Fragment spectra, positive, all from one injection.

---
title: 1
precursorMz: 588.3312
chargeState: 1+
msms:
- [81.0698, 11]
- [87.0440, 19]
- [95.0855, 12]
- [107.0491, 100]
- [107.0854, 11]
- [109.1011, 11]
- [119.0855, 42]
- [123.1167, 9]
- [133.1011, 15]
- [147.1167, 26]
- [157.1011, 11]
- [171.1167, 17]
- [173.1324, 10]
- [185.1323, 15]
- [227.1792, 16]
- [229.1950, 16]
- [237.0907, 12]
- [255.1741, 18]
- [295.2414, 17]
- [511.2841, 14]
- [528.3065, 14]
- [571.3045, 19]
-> Neutral losses: NH3 to 571.3045. Candidate ion formulas, none certain: C36H46NO6+ (96% of fragment height). If C36H46NO6+: fragments: 571.3045 C36H43O6+, 511.2841 C34H39O4+, 295.2414 C22H31+, 255.1741 C18H23O+, 237.0907 C16H13O2+, 229.1950 C17H25+, 227.1792 C17H23+, 185.1323 C14H17+, 173.1324 C13H17+, 171.1167 C13H15+, 157.1011 C12H13+, 147.1167 C11H15+, 133.1011 C10H13+, 123.1167 C9H15+, 119.0855 C9H11+, 109.1011 C8H13+, 107.0854 C8H11+, 107.0491 C7H7O+, 95.0855 C7H11+, 87.0440 C4H7O2+, 81.0698 C6H9+. RT 7.7 min.

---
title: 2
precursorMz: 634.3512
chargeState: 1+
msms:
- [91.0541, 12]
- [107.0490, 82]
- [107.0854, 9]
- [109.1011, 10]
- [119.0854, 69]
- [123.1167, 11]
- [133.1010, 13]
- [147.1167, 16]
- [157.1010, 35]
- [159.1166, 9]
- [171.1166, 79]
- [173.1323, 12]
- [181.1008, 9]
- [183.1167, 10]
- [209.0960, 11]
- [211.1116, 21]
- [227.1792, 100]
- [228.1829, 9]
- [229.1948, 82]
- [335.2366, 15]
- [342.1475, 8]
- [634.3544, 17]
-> Candidate ion formulas, none certain: C41H48NO5+ (97% of fragment height); C33H52N3O7S+ (100% of fragment height). If C41H48NO5+: assigned ions: 342.1475 C23H20NO2+, 335.2366 C24H31O+, 229.1948 C17H25+, 227.1792 C17H23+, 211.1116 C15H15O+, 209.0960 C15H13O+, 183.1167 C14H15+, 181.1008 C14H13+, 173.1323 C13H17+, 171.1166 C13H15+, 159.1166 C12H15+, 157.1010 C12H13+, 147.1167 C11H15+, 133.1010 C10H13+, 123.1167 C9H15+, 119.0854 C9H11+, 109.1011 C8H13+, 107.0854 C8H11+, 107.0490 C7H7O+, 91.0541 C7H7+. RT 7.7 min.

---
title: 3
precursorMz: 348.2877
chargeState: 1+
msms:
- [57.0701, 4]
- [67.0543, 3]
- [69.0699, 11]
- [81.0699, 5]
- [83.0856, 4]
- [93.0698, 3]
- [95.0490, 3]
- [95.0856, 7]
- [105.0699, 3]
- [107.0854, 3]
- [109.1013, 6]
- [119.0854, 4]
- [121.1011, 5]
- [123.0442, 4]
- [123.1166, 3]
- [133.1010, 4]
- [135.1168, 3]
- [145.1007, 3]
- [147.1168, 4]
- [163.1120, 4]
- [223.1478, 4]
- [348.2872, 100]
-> Fragments with one fitting formula: 147.1168 C11H15+, 145.1007 C11H13+, 135.1168 C10H15+, 133.1010 C10H13+, 123.1166 C9H15+, 123.0442 C7H7O2+, 119.0854 C9H11+, 109.1013 C8H13+, 107.0854 C8H11+, 105.0699 C8H9+, 95.0856 C7H11+, 95.0490 C6H7O+, 93.0698 C7H9+, 83.0856 C6H11+, 81.0699 C6H9+, 69.0699 C5H9+, 67.0543 C5H7+, 57.0701 C4H9+. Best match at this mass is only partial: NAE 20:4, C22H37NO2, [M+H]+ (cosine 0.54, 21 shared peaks). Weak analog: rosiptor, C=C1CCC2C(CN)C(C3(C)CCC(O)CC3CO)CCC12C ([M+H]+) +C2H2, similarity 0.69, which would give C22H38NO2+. RT 7.7 min.

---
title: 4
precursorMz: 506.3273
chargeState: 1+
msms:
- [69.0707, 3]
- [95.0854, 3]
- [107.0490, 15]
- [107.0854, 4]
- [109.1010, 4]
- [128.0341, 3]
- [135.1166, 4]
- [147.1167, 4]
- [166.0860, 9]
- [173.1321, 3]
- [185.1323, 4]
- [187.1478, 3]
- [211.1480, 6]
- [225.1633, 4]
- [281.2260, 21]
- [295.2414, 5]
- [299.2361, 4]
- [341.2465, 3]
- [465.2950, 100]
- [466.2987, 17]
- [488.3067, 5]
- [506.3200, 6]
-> Tentative composition C32H44NO4+. A better scan would help confirm this. Much of the strong signal is not assigned to this ion. RT 7.8 min.

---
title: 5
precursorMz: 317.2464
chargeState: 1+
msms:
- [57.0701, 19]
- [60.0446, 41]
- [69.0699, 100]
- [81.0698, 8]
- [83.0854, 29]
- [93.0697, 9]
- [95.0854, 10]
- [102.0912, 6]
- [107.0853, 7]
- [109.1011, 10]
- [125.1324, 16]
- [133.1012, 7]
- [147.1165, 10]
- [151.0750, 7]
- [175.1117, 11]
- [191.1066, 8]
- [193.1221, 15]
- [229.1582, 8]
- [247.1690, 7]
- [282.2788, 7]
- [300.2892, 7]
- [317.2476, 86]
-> Ion C21H33O2+, likely [M+H]+ of C21H32O2; structure open. RT 7.8 min.
Peaks:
  317.2476 precursor
  247.1690 C16H23O2+ (C5H10 lost)
  229.1582 C16H21O+ (C5H12O lost)
  193.1221 C12H17O2+ (C9H16 lost)
  191.1066 C12H15O2+ (C9H18 lost)
  175.1117 C12H15O+ (C9H18O lost)
  151.0750 C9H11O2+ (C12H22 lost)
  147.1165 C11H15+ (C10H18O2 lost)
  133.1012 C10H13+ (C11H20O2 lost)
  125.1324 C9H17+ (C12H16O2 lost)
  109.1011 C8H13+
  107.0853 C8H11+
  95.0854 C7H11+
  93.0697 C7H9+
  83.0854 C6H11+
  81.0698 C6H9+
  69.0699 C5H9+
  57.0701 C4H9+
Possible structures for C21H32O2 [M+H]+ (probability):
  CC(C)C(C)C=CC(C)C1CCC2C3=CC(=O)OC3CCC21C (in silico) 13%
  none of these 87%

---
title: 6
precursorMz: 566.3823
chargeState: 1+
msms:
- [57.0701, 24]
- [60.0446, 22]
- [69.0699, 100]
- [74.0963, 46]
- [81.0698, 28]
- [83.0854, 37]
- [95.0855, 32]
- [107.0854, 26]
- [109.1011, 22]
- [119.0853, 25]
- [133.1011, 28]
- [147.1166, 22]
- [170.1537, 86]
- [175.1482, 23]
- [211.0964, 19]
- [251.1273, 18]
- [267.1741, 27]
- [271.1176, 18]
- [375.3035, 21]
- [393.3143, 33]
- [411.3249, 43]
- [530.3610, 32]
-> Tentative composition C35H52NO5+. This ion alone may not settle the call. RT 7.9 min.
Peaks:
  530.3610 C35H48NO3+ (2 H2O lost)
  411.3249 C28H43O2+ (C7H9NO3 lost)
  393.3143 C28H41O+ (C7H11NO4 lost)
  375.3035 C28H39+ (C7H13NO5 lost)
  267.1741 C19H23O+
  251.1273 C14H19O4+
  211.0964 C11H15O4+
  175.1482 C13H19+
  170.1537 C10H20NO+
  147.1166 C11H15+
  133.1011 C10H13+
  119.0853 C9H11+
  109.1011 C8H13+
  107.0854 C8H11+
  95.0855 C7H11+
  83.0854 C6H11+
  81.0698 C6H9+
  74.0963 C4H12N+
  69.0699 C5H9+
  60.0446 C2H6NO+
  57.0701 C4H9+

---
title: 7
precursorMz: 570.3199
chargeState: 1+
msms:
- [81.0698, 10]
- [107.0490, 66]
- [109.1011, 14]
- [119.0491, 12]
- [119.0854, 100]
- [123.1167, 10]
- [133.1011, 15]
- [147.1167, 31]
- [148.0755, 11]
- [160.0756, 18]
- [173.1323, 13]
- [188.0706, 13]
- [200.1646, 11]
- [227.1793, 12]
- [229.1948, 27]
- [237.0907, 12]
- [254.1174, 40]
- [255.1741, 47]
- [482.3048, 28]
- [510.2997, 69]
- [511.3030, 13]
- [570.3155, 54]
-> Neutral losses: C2H4O2 to 510.2997. Fragments with one fitting formula: 173.1323 C13H17+, 147.1167 C11H15+, 133.1011 C10H13+, 123.1167 C9H15+, 119.0854 C9H11+, 109.1011 C8H13+, 107.0490 C7H7O+, 81.0698 C6H9+. Candidate ion formulas, none certain: C36H44NO5+ (96% of fragment height). RT 7.8 min.

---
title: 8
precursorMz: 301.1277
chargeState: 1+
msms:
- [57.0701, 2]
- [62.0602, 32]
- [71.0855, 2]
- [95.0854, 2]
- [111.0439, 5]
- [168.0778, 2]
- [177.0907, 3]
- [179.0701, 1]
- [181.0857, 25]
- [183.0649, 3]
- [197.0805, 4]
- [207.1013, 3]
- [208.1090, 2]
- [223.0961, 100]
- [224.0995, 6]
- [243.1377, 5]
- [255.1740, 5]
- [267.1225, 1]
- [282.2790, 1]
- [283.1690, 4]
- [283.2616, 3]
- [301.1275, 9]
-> Tentative composition C14H21O7+. RT 7.6 min.
Peaks:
  301.1275 precursor
  223.0961 C12H15O4+ (C2H6O3 lost)
  197.0805 C10H13O4+ (C4H8O3 lost)
  181.0857 C10H13O3+ (C4H8O4 lost)
  111.0439 C6H7O2+ (C8H14O5 lost)

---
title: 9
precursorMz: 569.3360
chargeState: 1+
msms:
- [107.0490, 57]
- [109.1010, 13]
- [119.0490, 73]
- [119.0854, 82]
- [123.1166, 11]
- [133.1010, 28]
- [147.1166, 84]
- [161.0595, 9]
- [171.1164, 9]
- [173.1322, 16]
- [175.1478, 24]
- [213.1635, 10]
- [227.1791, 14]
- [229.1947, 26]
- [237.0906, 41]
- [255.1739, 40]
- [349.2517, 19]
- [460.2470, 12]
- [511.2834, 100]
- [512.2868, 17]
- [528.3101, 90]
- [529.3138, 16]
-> Fragments with one fitting formula: 173.1322 C13H17+, 171.1164 C13H15+, 147.1166 C11H15+, 133.1010 C10H13+, 123.1166 C9H15+, 119.0854 C9H11+, 109.1010 C8H13+, 107.0490 C7H7O+. Candidate ion formulas, none certain: C36H45N2O4+ (93% of fragment height). RT 7.8 min.

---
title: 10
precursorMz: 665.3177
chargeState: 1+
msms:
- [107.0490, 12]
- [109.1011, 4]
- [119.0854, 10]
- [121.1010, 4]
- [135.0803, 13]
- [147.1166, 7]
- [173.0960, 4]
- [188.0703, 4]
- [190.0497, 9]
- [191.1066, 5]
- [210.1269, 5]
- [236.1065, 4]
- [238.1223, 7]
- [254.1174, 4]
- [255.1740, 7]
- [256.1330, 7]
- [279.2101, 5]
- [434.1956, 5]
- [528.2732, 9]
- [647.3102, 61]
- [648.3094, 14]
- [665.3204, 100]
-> Fragments with one fitting formula: 147.1166 C11H15+, 135.0803 C9H11O+, 119.0854 C9H11+, 109.1011 C8H13+, 107.0490 C7H7O+. Candidate ion formulas, none certain: C38H46N2NaO7+ (93% of fragment height). RT 7.6 min.

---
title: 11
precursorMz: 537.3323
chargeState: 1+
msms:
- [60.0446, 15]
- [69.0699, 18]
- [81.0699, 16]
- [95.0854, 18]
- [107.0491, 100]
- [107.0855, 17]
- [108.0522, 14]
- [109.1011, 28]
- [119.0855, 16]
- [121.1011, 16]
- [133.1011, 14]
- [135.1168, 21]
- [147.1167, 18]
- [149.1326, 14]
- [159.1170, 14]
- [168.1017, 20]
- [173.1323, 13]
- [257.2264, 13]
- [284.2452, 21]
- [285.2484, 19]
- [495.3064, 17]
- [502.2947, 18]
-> Tentative composition C32H45N2O5+. This ion alone may not settle the call. RT 7.7 min.
Peaks:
  502.2947 C32H40NO4+ (H2O + NH3 lost)
  257.2264 C19H29+
  173.1323 C13H17+
  168.1017 C9H14NO2+
  159.1170 C12H15+
  149.1326 C11H17+
  147.1167 C11H15+
  135.1168 C10H15+
  133.1011 C10H13+
  119.0855 C9H11+
  109.1011 C8H13+
  107.0855 C8H11+
  107.0491 C7H7O+
  95.0854 C7H11+
  81.0699 C6H9+
  69.0699 C5H9+
  60.0446 C2H6NO+

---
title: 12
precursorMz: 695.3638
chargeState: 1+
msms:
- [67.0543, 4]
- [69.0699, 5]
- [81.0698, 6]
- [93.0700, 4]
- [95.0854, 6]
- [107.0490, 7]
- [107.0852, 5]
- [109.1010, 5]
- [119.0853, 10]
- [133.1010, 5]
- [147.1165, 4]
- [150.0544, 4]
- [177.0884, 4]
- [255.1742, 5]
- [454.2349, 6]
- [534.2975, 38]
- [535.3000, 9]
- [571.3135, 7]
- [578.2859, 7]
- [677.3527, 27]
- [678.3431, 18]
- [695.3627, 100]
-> Neutral losses: H2O to 677.3527. Fragments with one fitting formula: 147.1165 C11H15+, 133.1010 C10H13+, 119.0853 C9H11+, 109.1010 C8H13+, 107.0852 C8H11+, 107.0490 C7H7O+, 95.0854 C7H11+, 93.0700 C7H9+, 81.0698 C6H9+, 69.0699 C5H9+, 67.0543 C5H7+. RT 7.8 min.

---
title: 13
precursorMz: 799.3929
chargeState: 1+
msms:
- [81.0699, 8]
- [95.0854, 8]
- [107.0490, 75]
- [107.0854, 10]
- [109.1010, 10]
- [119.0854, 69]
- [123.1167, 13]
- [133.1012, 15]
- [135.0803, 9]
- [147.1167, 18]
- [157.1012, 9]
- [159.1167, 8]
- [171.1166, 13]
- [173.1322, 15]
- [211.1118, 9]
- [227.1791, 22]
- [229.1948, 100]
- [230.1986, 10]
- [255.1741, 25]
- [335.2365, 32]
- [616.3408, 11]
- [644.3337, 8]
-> Fragments with one fitting formula: 173.1322 C13H17+, 171.1166 C13H15+, 159.1167 C12H15+, 157.1012 C12H13+, 147.1167 C11H15+, 135.0803 C9H11O+, 133.1012 C10H13+, 123.1167 C9H15+, 119.0854 C9H11+, 109.1010 C8H13+, 107.0854 C8H11+, 107.0490 C7H7O+, 95.0854 C7H11+, 81.0699 C6H9+. RT 7.7 min.

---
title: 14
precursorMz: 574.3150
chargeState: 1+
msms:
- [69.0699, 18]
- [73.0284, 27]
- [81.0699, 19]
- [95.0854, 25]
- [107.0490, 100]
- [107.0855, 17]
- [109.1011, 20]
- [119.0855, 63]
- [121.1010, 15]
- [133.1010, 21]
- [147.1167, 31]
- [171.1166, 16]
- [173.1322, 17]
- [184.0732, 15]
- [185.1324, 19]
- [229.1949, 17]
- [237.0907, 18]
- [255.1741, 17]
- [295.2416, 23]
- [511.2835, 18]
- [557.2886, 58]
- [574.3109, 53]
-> Neutral losses: NH3 to 557.2886. Candidate ion formulas, none certain: C35H44NO6+ (100% of fragment height); C27H48N3O8S+ (100% of fragment height). If C35H44NO6+: fragment formulas: 557.2886 C35H41O6+, 511.2835 C34H39O4+, 295.2416 C22H31+, 255.1741 C18H23O+, 237.0907 C16H13O2+, 229.1949 C17H25+, 185.1324 C14H17+, 173.1322 C13H17+, 171.1166 C13H15+, 147.1167 C11H15+, 133.1010 C10H13+, 119.0855 C9H11+, 109.1011 C8H13+, 107.0855 C8H11+, 107.0490 C7H7O+, 95.0854 C7H11+, 81.0699 C6H9+, 73.0284 C3H5O2+, 69.0699 C5H9+. RT 7.6 min.

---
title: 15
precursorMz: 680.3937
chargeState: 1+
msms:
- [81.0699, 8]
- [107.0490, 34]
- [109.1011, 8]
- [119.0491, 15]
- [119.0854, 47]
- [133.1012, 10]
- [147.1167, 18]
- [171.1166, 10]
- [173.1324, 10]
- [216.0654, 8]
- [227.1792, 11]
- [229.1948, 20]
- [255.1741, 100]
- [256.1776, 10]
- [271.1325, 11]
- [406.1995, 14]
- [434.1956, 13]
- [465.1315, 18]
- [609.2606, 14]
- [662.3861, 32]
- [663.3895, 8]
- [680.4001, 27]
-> Candidate ion formulas, none certain: C43H54NO6+ (80% of fragment height). If C43H54NO6+: assigned ions: 434.1956 C26H28NO5+, 406.1995 C25H28NO4+, 271.1325 C17H19O3+, 255.1741 C18H23O+, 229.1948 C17H25+, 227.1792 C17H23+, 216.0654 C12H10NO3+, 173.1324 C13H17+, 171.1166 C13H15+, 147.1167 C11H15+, 133.1012 C10H13+, 119.0854 C9H11+, 119.0491 C8H7O+, 109.1011 C8H13+, 107.0490 C7H7O+, 81.0699 C6H9+. RT 7.7 min.

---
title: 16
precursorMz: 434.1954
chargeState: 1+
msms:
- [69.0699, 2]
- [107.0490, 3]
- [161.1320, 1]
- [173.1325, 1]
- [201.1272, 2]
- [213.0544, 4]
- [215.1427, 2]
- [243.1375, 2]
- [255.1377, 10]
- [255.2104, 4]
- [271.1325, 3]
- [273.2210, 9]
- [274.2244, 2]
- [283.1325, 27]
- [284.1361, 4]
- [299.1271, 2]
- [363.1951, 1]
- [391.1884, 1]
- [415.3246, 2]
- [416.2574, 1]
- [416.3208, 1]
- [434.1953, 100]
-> Tentative composition C26H28NO5+. RT 7.5 min.
Peaks:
  434.1953 precursor
  363.1951 C24H27O3+ (C2HNO2 lost)
  299.1271 C18H19O4+ (C8H9NO lost)
  283.1325 C18H19O3+ (C8H9NO2 lost)
  271.1325 C17H19O3+ (C9H9NO2 lost)
  255.1377 C17H19O2+ (C9H9NO3 lost)
  243.1375 C16H19O2+ (C10H9NO3 lost)
  215.1427 C15H19O+
  213.0544 C13H9O3+
  201.1272 C14H17O+
  173.1325 C13H17+
  161.1320 C12H17+
  107.0490 C7H7O+
  69.0699 C5H9+

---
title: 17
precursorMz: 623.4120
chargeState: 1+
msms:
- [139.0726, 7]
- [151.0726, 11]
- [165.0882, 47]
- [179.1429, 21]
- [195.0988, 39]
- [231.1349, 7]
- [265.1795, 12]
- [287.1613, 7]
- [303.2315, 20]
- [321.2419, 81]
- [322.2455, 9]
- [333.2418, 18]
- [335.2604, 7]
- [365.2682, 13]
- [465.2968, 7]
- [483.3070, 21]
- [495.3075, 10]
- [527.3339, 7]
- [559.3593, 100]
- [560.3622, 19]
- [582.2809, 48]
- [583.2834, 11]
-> Unassigned. RT 7.7 min.

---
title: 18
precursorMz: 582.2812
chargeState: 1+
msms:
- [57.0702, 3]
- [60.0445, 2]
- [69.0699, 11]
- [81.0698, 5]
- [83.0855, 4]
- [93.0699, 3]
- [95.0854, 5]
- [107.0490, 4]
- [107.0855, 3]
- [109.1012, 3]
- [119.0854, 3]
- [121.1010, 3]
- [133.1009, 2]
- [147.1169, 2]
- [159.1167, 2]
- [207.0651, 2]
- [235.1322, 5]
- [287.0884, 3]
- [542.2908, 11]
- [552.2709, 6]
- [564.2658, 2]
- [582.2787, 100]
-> Neutral losses: CH2O to 552.2709. Fragments with one fitting formula: 159.1167 C12H15+, 147.1169 C11H15+, 133.1009 C10H13+, 119.0854 C9H11+, 109.1012 C8H13+, 107.0855 C8H11+, 107.0490 C7H7O+, 95.0854 C7H11+, 93.0699 C7H9+, 83.0855 C6H11+, 81.0698 C6H9+, 69.0699 C5H9+, 60.0445 C2H6NO+, 57.0702 C4H9+. RT 7.7 min.

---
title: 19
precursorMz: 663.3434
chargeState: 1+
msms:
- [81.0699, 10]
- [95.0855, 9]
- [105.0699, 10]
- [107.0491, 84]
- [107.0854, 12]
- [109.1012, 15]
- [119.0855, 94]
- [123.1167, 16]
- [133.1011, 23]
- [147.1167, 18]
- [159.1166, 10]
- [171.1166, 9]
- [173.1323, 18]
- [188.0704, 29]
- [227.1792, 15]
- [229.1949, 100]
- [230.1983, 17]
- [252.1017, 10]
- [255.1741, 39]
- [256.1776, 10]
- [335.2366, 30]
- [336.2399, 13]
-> Fragments with one fitting formula: 173.1323 C13H17+, 171.1166 C13H15+, 159.1166 C12H15+, 147.1167 C11H15+, 133.1011 C10H13+, 123.1167 C9H15+, 119.0855 C9H11+, 109.1012 C8H13+, 107.0854 C8H11+, 107.0491 C7H7O+, 105.0699 C8H9+, 95.0855 C7H11+, 81.0699 C6H9+. Candidate ion formulas, none certain: C29H51N4O13+ (100% of fragment height). RT 7.7 min.

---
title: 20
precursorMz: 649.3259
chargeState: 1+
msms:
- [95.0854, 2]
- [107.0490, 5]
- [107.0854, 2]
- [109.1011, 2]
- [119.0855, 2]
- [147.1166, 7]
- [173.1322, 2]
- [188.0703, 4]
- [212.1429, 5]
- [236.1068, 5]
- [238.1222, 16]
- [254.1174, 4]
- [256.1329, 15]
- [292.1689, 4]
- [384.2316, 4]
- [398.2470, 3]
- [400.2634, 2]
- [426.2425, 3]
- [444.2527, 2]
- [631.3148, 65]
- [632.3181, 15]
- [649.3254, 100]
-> Neutral losses: H2O to 631.3148. Candidate ion formulas, none certain: C40H45N2O6+ (92% of fragment height). Top candidate: [M+H]+ of C40H44N2O6. If C40H45N2O6+: peaks explained: 631.3148 C40H43N2O5+, 398.2470 C28H32NO+, 384.2316 C27H30NO+, 292.1689 C20H22NO+, 256.1329 C16H18NO2+, 254.1174 C16H16NO2+, 238.1222 C16H16NO+, 236.1068 C16H14NO+, 212.1429 C15H18N+, 188.0703 C11H10NO2+, 147.1166 C11H15+, 107.0490 C7H7O+. RT 7.7 min.

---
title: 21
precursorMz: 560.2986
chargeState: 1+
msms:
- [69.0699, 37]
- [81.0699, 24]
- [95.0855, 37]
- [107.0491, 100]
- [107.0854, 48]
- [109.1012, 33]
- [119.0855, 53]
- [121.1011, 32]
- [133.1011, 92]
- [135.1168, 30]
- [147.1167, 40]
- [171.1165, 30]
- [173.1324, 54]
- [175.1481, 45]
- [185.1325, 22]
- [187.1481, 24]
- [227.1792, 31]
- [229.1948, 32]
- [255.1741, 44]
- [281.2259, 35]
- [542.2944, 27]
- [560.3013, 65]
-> Tentative composition C34H42NO6+. RT 7.7 min.
Peaks:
  560.3013 precursor
  281.2259 C21H29+
  255.1741 C18H23O+
  229.1948 C17H25+
  227.1792 C17H23+
  187.1481 C14H19+
  185.1325 C14H17+
  175.1481 C13H19+
  173.1324 C13H17+
  171.1165 C13H15+
  147.1167 C11H15+
  135.1168 C10H15+
  133.1011 C10H13+
  119.0855 C9H11+
  109.1012 C8H13+
  107.0854 C8H11+
  107.0491 C7H7O+
  95.0855 C7H11+
  81.0699 C6H9+
  69.0699 C5H9+

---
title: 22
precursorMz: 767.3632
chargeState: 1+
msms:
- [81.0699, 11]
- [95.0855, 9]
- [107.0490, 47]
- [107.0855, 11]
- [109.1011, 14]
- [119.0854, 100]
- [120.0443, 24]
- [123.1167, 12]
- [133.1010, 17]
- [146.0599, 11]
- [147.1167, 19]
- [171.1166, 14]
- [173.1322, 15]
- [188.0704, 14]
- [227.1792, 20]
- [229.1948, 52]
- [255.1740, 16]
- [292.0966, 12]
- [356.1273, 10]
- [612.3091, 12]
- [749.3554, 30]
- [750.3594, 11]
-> Fragments with one fitting formula: 173.1322 C13H17+, 171.1166 C13H15+, 147.1167 C11H15+, 133.1010 C10H13+, 123.1167 C9H15+, 119.0854 C9H11+, 109.1011 C8H13+, 107.0855 C8H11+, 107.0490 C7H7O+, 95.0855 C7H11+, 81.0699 C6H9+. RT 7.8 min.

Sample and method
Organism: Alternaria
Mass spectrometer: Q Exactive
Preparation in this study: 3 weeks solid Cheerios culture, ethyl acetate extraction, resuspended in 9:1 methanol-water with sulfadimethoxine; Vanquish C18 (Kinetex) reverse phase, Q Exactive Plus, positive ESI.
Material: fungal culture extract
Extract: ethyl acetate
Time: 3 weeks
Method: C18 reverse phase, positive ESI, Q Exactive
Project: Chemical and Genetic Fungal Diversity
Repository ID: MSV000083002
